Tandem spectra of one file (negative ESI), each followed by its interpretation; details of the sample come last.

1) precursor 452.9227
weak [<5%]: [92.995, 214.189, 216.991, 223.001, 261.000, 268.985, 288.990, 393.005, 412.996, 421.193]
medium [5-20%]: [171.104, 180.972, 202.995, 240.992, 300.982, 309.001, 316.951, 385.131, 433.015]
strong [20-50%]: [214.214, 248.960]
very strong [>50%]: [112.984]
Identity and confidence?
Reads as salt cluster ion (C7H7O14Na6-). This scan alone may not settle the call. (p = 0.89) The spectrum may be mixed. RT = 359 s CE 40.

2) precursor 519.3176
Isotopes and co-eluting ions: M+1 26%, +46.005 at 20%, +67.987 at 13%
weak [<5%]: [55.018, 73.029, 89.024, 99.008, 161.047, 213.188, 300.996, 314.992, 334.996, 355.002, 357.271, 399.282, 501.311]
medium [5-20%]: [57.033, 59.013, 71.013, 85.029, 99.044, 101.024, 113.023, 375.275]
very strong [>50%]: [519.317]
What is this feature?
Unknown. RT = 366 s CE 40.

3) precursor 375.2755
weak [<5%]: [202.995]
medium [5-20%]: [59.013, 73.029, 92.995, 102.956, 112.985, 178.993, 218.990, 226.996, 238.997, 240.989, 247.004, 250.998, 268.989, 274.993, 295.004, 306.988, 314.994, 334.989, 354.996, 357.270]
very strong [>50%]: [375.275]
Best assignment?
No confident match or formula. The spectrum may be mixed. RT = 365 s CE 40.

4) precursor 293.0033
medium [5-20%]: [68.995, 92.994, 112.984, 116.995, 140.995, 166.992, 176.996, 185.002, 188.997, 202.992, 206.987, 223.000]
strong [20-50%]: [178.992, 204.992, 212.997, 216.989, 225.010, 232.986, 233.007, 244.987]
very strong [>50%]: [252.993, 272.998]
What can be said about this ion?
Likely metal adduct ion. (p = 0.55) The spectrum may be mixed. RT = 364 s CE 40.

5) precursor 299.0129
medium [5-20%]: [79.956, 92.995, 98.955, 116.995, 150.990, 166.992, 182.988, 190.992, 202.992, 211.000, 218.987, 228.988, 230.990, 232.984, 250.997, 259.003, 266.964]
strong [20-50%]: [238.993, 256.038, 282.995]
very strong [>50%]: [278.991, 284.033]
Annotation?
Likely inorganic or metal-containing ion. This scan alone may not settle the call. (p = 0.78) The spectrum may be mixed. RT = 366 s CE 40.

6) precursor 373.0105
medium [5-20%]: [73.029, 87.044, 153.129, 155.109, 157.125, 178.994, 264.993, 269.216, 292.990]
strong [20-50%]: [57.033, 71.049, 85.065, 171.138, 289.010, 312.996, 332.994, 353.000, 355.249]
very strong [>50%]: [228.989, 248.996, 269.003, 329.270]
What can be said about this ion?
Not annotated. The spectrum may be mixed. RT = 359 s CE 40.

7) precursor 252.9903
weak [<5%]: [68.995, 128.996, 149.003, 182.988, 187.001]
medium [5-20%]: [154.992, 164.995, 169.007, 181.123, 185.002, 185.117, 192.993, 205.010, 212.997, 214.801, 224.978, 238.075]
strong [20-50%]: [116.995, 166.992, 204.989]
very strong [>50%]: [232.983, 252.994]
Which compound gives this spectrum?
Reads as copper adduct ion (CuC9H11O3Na-). (p = 0.60) The spectrum may be mixed. RT = 362 s CE 40.

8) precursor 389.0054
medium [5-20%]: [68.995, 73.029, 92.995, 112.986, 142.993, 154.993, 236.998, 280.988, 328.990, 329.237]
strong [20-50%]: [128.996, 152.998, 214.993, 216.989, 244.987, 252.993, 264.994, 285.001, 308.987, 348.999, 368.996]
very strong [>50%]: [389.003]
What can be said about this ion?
Neutral losses: HF to 368.996. The spectrum may be mixed. RT = 362 s CE 40.

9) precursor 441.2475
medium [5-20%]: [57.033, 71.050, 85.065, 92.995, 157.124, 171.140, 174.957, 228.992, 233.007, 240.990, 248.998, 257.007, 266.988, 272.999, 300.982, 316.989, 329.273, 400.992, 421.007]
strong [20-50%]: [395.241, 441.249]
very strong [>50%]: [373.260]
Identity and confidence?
No confident match or formula. The spectrum may be mixed. RT = 360 s CE 40.

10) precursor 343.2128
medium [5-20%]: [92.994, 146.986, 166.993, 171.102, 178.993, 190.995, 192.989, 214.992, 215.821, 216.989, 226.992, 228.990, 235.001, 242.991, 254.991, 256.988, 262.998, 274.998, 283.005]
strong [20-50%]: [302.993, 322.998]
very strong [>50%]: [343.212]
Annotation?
Unknown. The spectrum may be mixed. RT = 365 s CE 40.

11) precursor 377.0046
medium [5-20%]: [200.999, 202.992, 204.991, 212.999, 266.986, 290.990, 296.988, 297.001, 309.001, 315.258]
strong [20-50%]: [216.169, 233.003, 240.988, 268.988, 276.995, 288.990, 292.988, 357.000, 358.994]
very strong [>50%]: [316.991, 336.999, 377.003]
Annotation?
Unassigned. The spectrum may be mixed. RT = 364 s CE 40.

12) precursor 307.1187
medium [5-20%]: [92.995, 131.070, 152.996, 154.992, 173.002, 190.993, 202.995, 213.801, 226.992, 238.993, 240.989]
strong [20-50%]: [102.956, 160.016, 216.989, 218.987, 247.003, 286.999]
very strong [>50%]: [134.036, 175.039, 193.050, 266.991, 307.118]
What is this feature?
Tentatively COc1cc(C=CC(=O)OCCCCCC(=O)O)ccc1O or a related isomer (C16H20O6, [M-H]-). The spectrum may be mixed. RT = 362 s CE 40.

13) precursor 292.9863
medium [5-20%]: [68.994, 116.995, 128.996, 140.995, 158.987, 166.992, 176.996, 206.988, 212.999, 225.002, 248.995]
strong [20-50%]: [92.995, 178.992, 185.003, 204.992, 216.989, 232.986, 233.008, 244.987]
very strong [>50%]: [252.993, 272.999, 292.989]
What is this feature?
Unknown. The spectrum may be mixed. RT = 361 s CE 40.

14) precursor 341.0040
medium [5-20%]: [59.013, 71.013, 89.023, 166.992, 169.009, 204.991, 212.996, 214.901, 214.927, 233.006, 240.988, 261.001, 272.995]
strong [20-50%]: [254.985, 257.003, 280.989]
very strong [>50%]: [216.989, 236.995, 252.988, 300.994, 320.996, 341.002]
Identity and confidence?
Neutral losses: HF to 320.996. The spectrum may be mixed. RT = 367 s CE 40.

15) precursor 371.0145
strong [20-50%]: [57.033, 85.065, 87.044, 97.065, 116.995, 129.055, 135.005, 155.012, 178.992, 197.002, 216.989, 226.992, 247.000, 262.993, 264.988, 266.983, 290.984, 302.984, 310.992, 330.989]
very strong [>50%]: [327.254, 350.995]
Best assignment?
No confident match or formula. The spectrum may be mixed. RT = 365 s CE 40.

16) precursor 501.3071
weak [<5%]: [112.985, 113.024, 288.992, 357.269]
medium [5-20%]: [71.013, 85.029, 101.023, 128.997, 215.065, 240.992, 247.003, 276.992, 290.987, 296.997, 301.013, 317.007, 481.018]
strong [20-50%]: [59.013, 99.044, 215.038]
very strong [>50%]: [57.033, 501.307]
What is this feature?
Unassigned. The spectrum may be mixed. RT = 364 s CE 40.

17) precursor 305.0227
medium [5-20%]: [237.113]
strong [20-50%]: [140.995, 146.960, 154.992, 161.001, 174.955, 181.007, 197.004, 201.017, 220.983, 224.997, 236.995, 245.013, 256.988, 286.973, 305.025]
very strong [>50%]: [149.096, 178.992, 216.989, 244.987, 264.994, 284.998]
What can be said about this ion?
Best ion formula, uncertain: C15H10ClO5-. Another ion of the same compound would help confirm this. The spectrum may be mixed. RT = 359 s CE 40.

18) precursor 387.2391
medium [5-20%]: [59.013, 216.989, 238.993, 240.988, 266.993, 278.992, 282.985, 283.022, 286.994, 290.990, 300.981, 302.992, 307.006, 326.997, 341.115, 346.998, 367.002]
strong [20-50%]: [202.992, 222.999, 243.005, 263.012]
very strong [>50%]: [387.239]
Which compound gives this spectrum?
Unknown. The spectrum may be mixed. RT = 365 s CE 40.

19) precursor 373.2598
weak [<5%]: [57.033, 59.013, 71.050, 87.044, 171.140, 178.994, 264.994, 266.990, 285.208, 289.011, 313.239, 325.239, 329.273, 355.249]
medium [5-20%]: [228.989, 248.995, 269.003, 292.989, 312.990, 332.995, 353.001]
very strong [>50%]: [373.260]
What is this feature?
No annotation. The spectrum may be mixed. RT = 366 s CE 40.

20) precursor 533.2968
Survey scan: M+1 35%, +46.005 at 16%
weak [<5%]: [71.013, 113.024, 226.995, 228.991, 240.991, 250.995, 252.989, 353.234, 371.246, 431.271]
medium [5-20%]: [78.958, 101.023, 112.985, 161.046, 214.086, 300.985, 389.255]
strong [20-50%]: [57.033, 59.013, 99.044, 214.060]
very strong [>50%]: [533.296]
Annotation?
Unknown. RT = 359 s CE 40.

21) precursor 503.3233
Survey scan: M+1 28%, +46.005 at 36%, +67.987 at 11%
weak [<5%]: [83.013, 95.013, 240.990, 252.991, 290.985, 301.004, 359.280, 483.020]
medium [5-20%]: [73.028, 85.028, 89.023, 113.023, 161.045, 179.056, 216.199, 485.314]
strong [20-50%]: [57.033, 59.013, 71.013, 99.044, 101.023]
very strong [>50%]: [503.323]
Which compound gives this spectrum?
Tentative formulas, best first: C27H43N4O5-, score 0.40. RT = 366 s CE 40.

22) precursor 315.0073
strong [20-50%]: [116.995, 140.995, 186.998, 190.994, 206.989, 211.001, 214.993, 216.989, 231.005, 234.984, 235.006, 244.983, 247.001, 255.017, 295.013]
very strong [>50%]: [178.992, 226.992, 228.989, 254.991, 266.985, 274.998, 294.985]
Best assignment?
Reads as cobalt adduct ion (CoC7H16N2O6S-). (p = 0.58) The spectrum may be mixed. RT = 363 s CE 40.

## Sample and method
Sample origin: Triticum aestivum
Mass spectrometer: Thermo Q Exactive HF-X Orbitrap
Sample: strain: Zhengmai 7698; extract: 80% methanol; material: grain; method: negative polarity, C18; sample source: wheat grains; cultivar: ZM7698
Project: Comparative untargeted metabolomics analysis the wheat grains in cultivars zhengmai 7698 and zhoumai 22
